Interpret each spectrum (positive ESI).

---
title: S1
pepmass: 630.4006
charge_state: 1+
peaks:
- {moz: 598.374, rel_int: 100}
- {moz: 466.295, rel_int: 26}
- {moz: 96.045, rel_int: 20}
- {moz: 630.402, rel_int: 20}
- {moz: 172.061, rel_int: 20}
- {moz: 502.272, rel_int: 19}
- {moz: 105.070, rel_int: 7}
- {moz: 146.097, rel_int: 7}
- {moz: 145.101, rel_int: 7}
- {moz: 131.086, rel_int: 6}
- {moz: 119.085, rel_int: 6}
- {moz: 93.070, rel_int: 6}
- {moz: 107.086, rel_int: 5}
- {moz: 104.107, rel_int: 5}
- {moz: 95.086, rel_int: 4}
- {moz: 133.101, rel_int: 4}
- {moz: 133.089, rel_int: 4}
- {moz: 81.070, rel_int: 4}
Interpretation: Tentative composition C36H56NO8+. Estimated probability 0.88. Retention 524 s.
Assigned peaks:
  81.070 C6H9+
  93.070 C7H9+
  95.086 C7H11+
  96.045 C5H6NO+
  104.107 C5H14NO+
  105.070 C8H9+
  107.086 C8H11+
  119.085 C9H11+
  131.086 C10H11+
  133.101 C10H13+
  145.101 C11H13+
  146.097 C10H12N+
  172.061 C7H10NO4+
  466.295 C29H40NO4+ (C7H16O4 lost)
  598.374 C35H52NO7+ (CH4O lost)
  630.402 precursor

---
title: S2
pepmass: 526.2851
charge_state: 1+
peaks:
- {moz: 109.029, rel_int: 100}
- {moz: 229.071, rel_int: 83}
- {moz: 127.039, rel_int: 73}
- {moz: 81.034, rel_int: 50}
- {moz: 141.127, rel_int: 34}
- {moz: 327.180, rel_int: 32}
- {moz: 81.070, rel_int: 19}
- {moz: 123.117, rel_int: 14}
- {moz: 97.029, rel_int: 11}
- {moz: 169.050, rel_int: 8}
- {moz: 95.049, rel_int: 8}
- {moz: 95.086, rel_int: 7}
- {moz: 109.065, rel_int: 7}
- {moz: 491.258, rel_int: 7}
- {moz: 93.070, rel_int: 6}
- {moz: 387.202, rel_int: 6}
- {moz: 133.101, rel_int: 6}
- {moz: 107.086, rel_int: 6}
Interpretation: Low-mass fragments fit 169.050 C8H9O4+, 141.127 C9H17O+, 133.101 C10H13+, 127.039 C6H7O3+, 123.117 C9H15+, 109.065 C7H9O+, 109.029 C6H5O2+, 107.086 C8H11+, 97.029 C5H5O2+, 95.086 C7H11+, 95.049 C6H7O+, 93.070 C7H9+, 81.070 C6H9+, 81.034 C5H5O+. Candidate ion formulas, none certain: C27H44NO7S+ (score 0.18, explains 94%). Retention 524 s.

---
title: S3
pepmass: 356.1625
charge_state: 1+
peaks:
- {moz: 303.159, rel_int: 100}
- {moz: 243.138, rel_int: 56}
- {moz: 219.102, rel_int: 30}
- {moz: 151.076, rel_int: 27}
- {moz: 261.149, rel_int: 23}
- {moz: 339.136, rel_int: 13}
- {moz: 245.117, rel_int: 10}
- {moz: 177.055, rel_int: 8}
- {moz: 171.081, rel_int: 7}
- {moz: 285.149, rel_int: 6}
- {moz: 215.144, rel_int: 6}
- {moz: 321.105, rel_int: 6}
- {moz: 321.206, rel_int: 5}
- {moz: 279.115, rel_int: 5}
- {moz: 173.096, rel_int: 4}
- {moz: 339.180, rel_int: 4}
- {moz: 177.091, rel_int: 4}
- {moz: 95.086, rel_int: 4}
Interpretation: Tentative composition C18H27ClNO4+. Estimated probability 0.76. Retention 525 s.
Assigned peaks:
  95.086 C7H11+
  151.076 C9H11O2+
  171.081 C12H11O+ (C6H16ClNO3 lost)
  173.096 C12H13O+ (C6H14ClNO3 lost)
  177.055 C10H9O3+ (C8H18ClNO lost)
  177.091 C11H13O2+ (C7H14ClNO2 lost)
  215.144 C15H19O+ (C3H8ClNO3 lost)
  219.102 C13H15O3+ (C5H12ClNO lost)
  243.138 C16H19O2+ (C2H8ClNO2 lost)
  245.117 C15H17O3+ (C3H10ClNO lost)
  261.149 C16H21O3+ (C2H6ClNO lost)
  279.115 C16H20ClO2+ (C2H7NO2 lost)
  339.136 C18H24ClO4+ (NH3 lost)

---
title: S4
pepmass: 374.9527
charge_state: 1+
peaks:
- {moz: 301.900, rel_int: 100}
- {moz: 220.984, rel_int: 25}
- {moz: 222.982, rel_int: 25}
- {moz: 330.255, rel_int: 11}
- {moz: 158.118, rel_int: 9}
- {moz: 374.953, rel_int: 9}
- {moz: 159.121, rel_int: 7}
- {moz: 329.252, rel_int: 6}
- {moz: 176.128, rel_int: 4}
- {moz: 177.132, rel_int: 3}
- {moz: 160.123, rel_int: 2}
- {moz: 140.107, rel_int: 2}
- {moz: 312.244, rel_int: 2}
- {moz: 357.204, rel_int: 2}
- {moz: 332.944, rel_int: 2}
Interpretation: Tentative composition C13H15Br2N2O+. The selected precursor is its M+2 isotope peak. Retention 527 s.

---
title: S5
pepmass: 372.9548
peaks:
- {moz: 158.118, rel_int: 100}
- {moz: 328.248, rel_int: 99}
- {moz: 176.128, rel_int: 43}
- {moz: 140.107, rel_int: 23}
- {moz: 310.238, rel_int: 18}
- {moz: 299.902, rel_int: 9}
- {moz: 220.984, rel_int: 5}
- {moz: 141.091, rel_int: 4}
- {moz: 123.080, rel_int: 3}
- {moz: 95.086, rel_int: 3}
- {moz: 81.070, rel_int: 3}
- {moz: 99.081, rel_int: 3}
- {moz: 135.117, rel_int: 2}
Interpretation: Tentative composition C13H15Br2N2O+. Some main peaks are unassigned, so the spectrum may be mixed. Retention 527 s.

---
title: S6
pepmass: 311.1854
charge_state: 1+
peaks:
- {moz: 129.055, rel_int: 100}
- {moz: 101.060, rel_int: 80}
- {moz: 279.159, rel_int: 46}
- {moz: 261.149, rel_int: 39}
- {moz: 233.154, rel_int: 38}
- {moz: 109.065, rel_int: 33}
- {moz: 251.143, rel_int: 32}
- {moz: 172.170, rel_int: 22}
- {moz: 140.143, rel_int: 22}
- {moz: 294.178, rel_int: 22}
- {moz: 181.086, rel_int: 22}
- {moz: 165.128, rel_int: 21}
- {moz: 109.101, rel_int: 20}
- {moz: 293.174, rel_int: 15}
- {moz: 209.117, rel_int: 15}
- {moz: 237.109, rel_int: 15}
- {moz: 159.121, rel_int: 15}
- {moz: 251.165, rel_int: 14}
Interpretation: C17H27O5+; most likely C17H26O5 as [M+H]+. No structure assigned. Estimated probability 0.83. Retention 527 s.
Assigned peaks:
  101.060 C5H9O2+
  109.065 C7H9O+
  109.101 C8H13+
  129.055 C6H9O3+ (C11H18O2 lost)
  165.128 C11H17O+ (C6H10O4 lost)
  181.086 C10H13O3+ (C7H14O2 lost)
  209.117 C12H17O3+ (C5H10O2 lost)
  233.154 C15H21O2+ (C2H6O3 lost)
  251.165 C15H23O3+ (C2H4O2 lost)
  261.149 C16H21O3+ (CH6O2 lost)
  279.159 C16H23O4+ (CH4O lost)
  293.174 C17H25O4+ (H2O lost)

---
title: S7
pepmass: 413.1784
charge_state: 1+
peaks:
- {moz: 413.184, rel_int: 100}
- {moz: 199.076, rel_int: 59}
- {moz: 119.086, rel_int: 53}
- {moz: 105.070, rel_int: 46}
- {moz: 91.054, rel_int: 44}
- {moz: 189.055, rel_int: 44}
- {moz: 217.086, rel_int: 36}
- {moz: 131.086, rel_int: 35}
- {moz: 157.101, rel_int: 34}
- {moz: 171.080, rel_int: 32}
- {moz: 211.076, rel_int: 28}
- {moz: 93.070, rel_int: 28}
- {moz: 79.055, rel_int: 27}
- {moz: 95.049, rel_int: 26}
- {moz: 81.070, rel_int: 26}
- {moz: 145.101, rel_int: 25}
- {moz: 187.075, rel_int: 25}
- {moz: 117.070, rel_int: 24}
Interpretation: Candidate ion formulas, none certain: C24H29O4S+ (score 0.56, explains 100%); C18H30NaO9+ (score 0.38, explains 100%). Assuming C24H29O4S+: main product ions: 217.086 C13H13O3+, 211.076 C14H11O2+, 199.076 C13H11O2+, 189.055 C11H9O3+, 187.075 C12H11O2+, 171.080 C12H11O+, 157.101 C12H13+, 145.101 C11H13+, 131.086 C10H11+, 119.086 C9H11+, 117.070 C9H9+, 105.070 C8H9+, 95.049 C6H7O+, 93.070 C7H9+, 91.054 C7H7+, 81.070 C6H9+, 79.055 C6H7+. Retention 528 s.

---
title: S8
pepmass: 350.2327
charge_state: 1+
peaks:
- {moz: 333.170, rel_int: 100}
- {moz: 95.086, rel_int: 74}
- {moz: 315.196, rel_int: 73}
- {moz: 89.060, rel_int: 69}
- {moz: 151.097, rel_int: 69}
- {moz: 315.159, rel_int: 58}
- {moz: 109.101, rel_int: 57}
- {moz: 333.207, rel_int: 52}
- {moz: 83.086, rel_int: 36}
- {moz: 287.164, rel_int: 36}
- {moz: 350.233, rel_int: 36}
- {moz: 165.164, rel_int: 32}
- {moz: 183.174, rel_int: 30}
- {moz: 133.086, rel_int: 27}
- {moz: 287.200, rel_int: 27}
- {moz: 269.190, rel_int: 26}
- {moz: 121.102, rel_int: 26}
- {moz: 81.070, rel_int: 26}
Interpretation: C20H32NO4+; most likely C20H28O4 as [M+NH4]+. No structure assigned. Estimated probability 0.78. Retention 533 s.
Assigned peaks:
  81.070 C6H9+
  83.086 C6H11+
  95.086 C7H11+
  109.101 C8H13+
  121.102 C9H13+
  151.097 C6H15O4+ (C14H17N lost)
  165.164 C12H21+ (C8H11NO4 lost)
  183.174 C12H23O+ (C8H9NO3 lost)
  269.190 C19H25O+ (CH7NO3 lost)
  287.164 C18H23O3+ (C2H9NO lost)
  287.200 C19H27O2+ (CH5NO2 lost)
  315.196 C20H27O3+ (H2O + NH3 lost)
  333.207 C20H29O4+ (NH3 lost)
  350.233 precursor

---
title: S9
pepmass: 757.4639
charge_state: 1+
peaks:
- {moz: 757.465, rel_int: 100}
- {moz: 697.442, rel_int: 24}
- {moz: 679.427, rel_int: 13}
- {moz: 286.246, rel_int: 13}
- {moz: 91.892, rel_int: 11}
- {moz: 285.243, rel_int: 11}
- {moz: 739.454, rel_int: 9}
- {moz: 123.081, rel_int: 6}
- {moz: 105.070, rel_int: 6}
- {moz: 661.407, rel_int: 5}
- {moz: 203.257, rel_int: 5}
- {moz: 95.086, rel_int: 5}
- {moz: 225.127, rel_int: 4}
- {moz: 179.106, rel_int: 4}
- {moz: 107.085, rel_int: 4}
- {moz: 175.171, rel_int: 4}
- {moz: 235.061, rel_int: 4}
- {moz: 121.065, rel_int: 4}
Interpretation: C42H65N2O10+; most likely C42H64N2O10 as [M+H]+. No structure assigned. A better scan would help confirm this. Estimated probability 0.70. Retention 534 s.
Assigned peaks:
  95.086 C7H11+
  105.070 C8H9+
  107.085 C8H11+
  121.065 C8H9O+
  123.081 C8H11O+
  225.127 C16H17O+
  285.243 C17H33O3+
  661.407 C36H57N2O9+ (C6H8O lost)
  697.442 C40H61N2O8+ (C2H4O2 lost)
  739.454 C42H63N2O9+ (H2O lost)
  757.465 precursor

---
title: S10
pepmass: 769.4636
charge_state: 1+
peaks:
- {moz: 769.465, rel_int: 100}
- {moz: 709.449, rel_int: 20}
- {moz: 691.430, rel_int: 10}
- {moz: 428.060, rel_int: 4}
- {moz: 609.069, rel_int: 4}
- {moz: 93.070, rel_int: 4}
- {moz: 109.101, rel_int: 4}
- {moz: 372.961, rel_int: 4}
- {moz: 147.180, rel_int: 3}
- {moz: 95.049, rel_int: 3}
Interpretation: Low-mass fragments fit 109.101 C8H13+, 95.049 C6H7O+, 93.070 C7H9+. Retention 534 s.

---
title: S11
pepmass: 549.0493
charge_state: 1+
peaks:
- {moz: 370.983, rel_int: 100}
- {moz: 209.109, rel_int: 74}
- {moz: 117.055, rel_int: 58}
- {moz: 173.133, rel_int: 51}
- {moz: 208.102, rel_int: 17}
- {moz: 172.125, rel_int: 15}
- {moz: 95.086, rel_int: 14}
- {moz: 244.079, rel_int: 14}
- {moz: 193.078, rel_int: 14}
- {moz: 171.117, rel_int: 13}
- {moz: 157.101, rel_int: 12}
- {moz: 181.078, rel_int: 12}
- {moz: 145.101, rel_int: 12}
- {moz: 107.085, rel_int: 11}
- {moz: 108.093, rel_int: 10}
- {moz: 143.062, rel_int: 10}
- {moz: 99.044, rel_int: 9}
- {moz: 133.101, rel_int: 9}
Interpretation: Low-mass fragments fit 173.133 C13H17+, 171.117 C13H15+, 157.101 C12H13+, 145.101 C11H13+, 133.101 C10H13+, 117.055 C5H9O3+, 107.085 C8H11+, 99.044 C5H7O2+, 95.086 C7H11+. Retention 534 s.

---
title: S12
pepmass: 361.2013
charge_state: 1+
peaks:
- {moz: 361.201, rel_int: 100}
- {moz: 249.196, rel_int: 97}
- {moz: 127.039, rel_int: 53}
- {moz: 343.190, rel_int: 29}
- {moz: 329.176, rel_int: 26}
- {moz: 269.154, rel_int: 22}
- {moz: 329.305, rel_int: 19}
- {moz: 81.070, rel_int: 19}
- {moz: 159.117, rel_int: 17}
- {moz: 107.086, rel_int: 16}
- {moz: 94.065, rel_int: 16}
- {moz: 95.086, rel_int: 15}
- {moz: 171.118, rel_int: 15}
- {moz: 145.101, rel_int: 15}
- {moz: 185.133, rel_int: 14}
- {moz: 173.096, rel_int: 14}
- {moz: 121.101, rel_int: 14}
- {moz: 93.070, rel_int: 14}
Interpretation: The ion is C21H29O5+. Estimated probability 1.00. Retention 535 s.
Assigned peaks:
  81.070 C6H9+
  93.070 C7H9+
  95.086 C7H11+
  107.086 C8H11+
  121.101 C9H13+
  127.039 C6H7O3+
  145.101 C11H13+
  159.117 C12H15+
  171.118 C13H15+ (C8H14O5 lost)
  173.096 C12H13O+ (C9H16O4 lost)
  185.133 C14H17+ (C7H12O5 lost)
  269.154 C18H21O2+ (C3H8O3 lost)
  329.176 C20H25O4+ (CH4O lost)
  343.190 C21H27O4+ (H2O lost)
  361.201 precursor

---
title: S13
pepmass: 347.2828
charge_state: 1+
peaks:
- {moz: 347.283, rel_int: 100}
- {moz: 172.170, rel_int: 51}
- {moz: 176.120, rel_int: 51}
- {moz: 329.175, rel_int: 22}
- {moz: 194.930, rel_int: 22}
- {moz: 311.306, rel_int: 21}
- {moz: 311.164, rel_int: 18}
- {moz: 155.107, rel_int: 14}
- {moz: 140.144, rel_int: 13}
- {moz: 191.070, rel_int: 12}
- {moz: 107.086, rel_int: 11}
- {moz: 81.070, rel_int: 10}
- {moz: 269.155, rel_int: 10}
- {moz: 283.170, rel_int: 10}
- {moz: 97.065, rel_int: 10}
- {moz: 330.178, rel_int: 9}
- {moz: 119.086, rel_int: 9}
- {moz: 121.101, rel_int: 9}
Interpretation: Losses from the precursor: HCl to 311.306. Low-mass fragments fit 172.170 C10H22NO+, 140.144 C9H18N+, 121.101 C9H13+, 119.086 C9H11+, 107.086 C8H11+, 97.065 C6H9O+, 81.070 C6H9+. Retention 536 s.

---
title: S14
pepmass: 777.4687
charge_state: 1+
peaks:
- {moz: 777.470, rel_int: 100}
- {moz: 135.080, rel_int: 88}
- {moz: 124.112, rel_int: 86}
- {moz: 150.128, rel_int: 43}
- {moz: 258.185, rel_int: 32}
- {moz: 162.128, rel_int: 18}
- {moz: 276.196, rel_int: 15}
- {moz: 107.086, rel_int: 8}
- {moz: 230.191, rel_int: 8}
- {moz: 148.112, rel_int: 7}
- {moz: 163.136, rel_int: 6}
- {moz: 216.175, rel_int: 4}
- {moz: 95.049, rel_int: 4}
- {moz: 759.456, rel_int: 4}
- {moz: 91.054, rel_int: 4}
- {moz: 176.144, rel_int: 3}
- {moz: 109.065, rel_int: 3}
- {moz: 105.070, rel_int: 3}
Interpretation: Low-mass fragments fit 162.128 C11H16N+, 150.128 C10H16N+, 135.080 C9H11O+, 124.112 C8H14N+, 107.086 C8H11+. Retention 536 s.

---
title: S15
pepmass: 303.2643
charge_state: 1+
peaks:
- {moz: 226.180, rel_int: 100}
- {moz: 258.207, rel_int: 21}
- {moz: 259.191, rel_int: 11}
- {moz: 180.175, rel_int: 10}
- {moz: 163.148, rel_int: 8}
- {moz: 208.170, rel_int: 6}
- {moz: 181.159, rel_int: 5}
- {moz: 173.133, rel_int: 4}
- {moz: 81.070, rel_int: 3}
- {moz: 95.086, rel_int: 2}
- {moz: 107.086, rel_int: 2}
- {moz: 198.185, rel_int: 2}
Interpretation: Tentative composition C16H35N2O3+. Estimated probability 0.60. Retention 537 s.
Assigned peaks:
  163.148 C12H19+ (C4H16N2O3 lost)
  208.170 C13H22NO+ (C3H13NO2 lost)
  226.180 C13H24NO2+ (C3H11NO lost)
  258.207 C14H28NO3+ (C2H7N lost)

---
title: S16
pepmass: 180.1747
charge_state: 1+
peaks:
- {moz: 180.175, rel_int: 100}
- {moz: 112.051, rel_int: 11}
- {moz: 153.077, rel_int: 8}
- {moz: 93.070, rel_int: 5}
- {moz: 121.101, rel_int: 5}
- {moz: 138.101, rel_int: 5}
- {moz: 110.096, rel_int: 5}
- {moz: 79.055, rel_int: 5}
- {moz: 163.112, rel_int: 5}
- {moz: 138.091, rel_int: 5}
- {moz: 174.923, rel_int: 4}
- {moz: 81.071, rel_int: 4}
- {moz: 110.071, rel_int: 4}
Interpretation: C12H22N+; most likely C12H21N as [M+H]+. No structure assigned. Retention 538 s.

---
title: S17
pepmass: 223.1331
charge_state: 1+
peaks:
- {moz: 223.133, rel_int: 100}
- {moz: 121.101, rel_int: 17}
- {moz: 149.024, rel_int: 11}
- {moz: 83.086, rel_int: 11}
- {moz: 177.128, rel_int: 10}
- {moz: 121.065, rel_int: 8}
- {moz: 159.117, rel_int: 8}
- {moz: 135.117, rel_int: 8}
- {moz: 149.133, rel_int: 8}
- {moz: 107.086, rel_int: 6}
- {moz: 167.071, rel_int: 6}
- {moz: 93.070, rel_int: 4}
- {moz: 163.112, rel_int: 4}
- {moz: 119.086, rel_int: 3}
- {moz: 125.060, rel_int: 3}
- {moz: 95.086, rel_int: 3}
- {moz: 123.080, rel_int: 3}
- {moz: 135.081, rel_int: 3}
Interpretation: C13H19O3+; most likely C13H18O3 as [M+H]+. No structure assigned. Estimated probability 0.86. Retention 539 s.
Assigned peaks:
  83.086 C6H11+ (C7H8O3 lost)
  93.070 C7H9+ (C6H10O3 lost)
  95.086 C7H11+ (C6H8O3 lost)
  107.086 C8H11+ (C5H8O3 lost)
  119.086 C9H11+ (C4H8O3 lost)
  121.065 C8H9O+ (C5H10O2 lost)
  121.101 C9H13+ (C4H6O3 lost)
  123.080 C8H11O+ (C5H8O2 lost)
  125.060 C7H9O2+ (C6H10O lost)
  135.081 C9H11O+ (C4H8O2 lost)
  135.117 C10H15+ (C3H4O3 lost)
  149.133 C11H17+ (C2H2O3 lost)
  159.117 C12H15+ (CH2O2 + H2O lost)
  163.112 C11H15O+ (C2H4O2 lost)
  167.071 C9H11O3+ (C4H8 lost)
  177.128 C12H17O+ (CH2O2 lost)
  223.133 precursor

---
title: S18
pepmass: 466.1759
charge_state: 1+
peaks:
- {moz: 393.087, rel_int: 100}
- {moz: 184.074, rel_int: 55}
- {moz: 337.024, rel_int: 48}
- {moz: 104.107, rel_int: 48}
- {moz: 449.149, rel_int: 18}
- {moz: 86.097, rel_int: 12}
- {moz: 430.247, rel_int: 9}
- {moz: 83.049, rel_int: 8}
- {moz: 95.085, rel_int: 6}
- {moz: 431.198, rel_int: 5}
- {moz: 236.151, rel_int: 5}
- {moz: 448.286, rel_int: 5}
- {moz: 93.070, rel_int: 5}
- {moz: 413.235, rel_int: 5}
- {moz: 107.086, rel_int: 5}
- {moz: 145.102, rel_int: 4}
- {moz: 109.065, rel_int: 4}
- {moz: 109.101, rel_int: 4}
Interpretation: Losses from the precursor: NH3 to 449.149. Candidate ion formulas, none certain: C28H24N3O4+ (score 0.73, explains 83%). The first would be C28H23N3O4 as [M+H]+. Assuming C28H24N3O4+: fragment formulas: 449.149 C28H21N2O4+, 393.087 C24H13N2O4+, 145.102 C11H13+, 109.101 C8H13+, 109.065 C7H9O+, 107.086 C8H11+, 95.085 C7H11+, 93.070 C7H9+, 86.097 C5H12N+, 83.049 C5H7O+. Retention 539 s.

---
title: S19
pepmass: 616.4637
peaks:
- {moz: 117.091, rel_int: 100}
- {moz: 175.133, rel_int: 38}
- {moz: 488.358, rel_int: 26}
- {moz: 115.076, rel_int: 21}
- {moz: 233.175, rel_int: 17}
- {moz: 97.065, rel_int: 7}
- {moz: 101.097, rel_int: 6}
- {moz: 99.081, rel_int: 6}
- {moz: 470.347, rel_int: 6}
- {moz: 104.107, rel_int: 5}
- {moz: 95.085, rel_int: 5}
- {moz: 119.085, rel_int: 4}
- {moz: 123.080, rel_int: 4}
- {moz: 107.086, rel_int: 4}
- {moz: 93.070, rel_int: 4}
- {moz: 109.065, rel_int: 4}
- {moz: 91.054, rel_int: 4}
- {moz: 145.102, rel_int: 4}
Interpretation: [M+NH4]+ of C30H62O11; probably PPG (10), CC(O)COC(C)COC(C)COC(C)COC(C)COC(C)COC(C)COC(C)COC(C)COC(C)CO or a near isomer. Estimated probability 0.80. Retention 541 s.
Candidates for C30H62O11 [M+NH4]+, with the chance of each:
  PPG (10), CC(O)COC(C)COC(C)COC(C)COC(C)COC(C)COC(C)COC(C)COC(C)COC(C)CO: 0.37
  other: 0.63
Assigned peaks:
  95.085 C7H11+
  97.065 C6H9O+
  99.081 C6H11O+
  101.097 C6H13O+
  115.076 C6H11O2+
  117.091 C6H13O2+
  175.133 C9H19O3+
  233.175 C12H25O4+

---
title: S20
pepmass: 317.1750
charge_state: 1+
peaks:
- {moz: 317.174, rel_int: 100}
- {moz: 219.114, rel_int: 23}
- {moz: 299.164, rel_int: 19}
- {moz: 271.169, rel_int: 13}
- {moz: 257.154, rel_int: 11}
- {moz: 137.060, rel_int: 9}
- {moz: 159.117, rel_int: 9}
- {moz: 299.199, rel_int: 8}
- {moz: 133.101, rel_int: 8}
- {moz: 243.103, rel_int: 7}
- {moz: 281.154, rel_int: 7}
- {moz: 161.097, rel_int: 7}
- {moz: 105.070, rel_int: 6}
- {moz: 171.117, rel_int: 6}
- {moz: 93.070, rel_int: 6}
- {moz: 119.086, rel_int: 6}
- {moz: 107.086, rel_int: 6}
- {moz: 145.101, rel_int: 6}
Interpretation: The ion is C19H25O4+. Estimated probability 1.00. Retention 541 s.
Assigned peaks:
  93.070 C7H9+
  105.070 C8H9+
  107.086 C8H11+
  119.086 C9H11+ (C10H14O4 lost)
  133.101 C10H13+ (C9H12O4 lost)
  137.060 C8H9O2+ (C11H16O2 lost)
  145.101 C11H13+ (C8H12O4 lost)
  159.117 C12H15+ (C7H10O4 lost)
  161.097 C11H13O+ (C8H12O3 lost)
  171.117 C13H15+ (C6H10O4 lost)
  243.103 C15H15O3+ (C4H10O lost)
  257.154 C17H21O2+ (C2H4O2 lost)
  271.169 C18H23O2+ (CH2O2 lost)
  281.154 C19H21O2+ (2 H2O lost)
  299.164 C19H23O3+ (H2O lost)
  317.174 precursor

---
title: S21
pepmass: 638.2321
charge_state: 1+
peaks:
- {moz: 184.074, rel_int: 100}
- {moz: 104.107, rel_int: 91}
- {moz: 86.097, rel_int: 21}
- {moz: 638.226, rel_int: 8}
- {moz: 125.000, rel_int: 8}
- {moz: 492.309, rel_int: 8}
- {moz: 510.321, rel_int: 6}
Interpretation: Low-mass fragments fit 104.107 C5H14NO+, 86.097 C5H12N+. Possible markers: 104.107 (choline). Retention 542 s.

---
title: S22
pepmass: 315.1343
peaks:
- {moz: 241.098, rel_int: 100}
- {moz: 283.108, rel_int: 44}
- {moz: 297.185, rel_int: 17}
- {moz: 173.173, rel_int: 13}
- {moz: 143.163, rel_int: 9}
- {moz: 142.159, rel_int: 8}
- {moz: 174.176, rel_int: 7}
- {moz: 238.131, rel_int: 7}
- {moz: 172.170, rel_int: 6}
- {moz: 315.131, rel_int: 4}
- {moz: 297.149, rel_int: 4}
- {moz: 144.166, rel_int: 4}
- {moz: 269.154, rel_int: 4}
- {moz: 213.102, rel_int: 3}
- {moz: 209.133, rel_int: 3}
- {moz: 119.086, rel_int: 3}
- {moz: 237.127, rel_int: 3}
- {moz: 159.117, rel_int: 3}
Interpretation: C17H19N2O4+; most likely C17H18N2O4 as [M+H]+. No structure assigned. A better scan would help confirm this. Estimated probability 0.86. Retention 542 s.
Assigned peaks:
  241.098 C14H13N2O2+ (C3H6O2 lost)
  283.108 C16H15N2O3+ (CH4O lost)
  315.131 precursor

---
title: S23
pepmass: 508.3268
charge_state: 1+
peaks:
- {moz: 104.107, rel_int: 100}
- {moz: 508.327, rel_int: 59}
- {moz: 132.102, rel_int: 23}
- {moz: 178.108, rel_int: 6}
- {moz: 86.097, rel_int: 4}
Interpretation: [M+H]+ of C28H45NO7; probably CCC=CCC=CCC=CCC=CCC=CCC(=O)OCC(O)COC(OCC[N+](C)(C)C)C(=O)[O-] or a near isomer. Estimated probability 0.71. Retention 544 s.
Candidates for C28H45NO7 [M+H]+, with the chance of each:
  CCC=CCC=CCC=CCC=CCC=CCC(=O)OCC(O)COC(OCC[N+](C)(C)C)C(=O)[O-]: 0.71
  other: 0.29
Assigned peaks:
  86.097 C5H12N+
  104.107 C5H14NO+
  132.102 C6H14NO2+
  178.108 C7H16NO4+
  508.327 precursor

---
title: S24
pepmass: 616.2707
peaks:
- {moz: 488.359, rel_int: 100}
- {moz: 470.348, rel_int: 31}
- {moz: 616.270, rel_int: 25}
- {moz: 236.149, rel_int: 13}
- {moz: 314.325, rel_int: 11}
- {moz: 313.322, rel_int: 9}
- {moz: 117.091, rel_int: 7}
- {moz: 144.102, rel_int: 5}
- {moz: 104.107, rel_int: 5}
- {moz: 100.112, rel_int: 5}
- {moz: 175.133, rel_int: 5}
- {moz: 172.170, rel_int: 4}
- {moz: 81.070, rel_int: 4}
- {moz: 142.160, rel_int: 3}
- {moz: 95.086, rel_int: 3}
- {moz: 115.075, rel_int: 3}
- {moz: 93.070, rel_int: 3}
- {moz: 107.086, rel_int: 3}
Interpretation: Low-mass fragments fit 144.102 C7H14NO2+, 117.091 C6H13O2+. Retention 545 s.

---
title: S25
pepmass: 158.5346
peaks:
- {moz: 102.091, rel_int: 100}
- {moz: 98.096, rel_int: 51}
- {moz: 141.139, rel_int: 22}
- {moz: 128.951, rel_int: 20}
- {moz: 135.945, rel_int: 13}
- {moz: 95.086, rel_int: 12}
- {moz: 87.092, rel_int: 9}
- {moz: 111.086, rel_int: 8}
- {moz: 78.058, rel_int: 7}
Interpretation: No confident match or formula. Retention 546 s.

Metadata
Source given for the study: Ocean Environmental Samples
Mass spectrometer: Q Exactive
Run details: method: Q Exactive LC-MS
Project: 220420 PlumesBlooms EnvMetabOrbi
